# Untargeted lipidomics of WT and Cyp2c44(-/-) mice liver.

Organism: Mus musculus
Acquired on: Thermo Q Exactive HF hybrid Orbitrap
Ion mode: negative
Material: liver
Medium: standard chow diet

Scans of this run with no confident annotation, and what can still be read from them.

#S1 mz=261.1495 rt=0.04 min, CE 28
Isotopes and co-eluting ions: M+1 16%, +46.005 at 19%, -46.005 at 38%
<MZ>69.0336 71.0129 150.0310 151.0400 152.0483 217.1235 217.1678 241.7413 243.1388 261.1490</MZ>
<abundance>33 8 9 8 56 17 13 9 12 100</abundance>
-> Precursor loses H2O to 243.1388. No confident formula. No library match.

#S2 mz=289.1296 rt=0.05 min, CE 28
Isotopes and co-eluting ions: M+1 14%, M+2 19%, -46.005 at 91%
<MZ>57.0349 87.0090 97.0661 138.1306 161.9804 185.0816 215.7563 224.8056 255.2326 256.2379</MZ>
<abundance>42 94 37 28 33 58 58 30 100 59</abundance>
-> Tentative composition C13H21O7-.

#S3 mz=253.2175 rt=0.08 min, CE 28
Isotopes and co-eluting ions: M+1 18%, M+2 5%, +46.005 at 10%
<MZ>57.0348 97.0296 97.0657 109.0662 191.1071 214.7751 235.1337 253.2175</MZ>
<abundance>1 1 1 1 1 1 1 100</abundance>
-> Tentative composition C16H29O2-. Estimated probability 0.74.
Fragment ions: m/z 57.0348 C3H5O-; m/z 97.0296 C5H5O2-; m/z 97.0657 C6H9O-; m/z 109.0662 C7H9O-; m/z 253.2175 C16H29O2- (precursor)
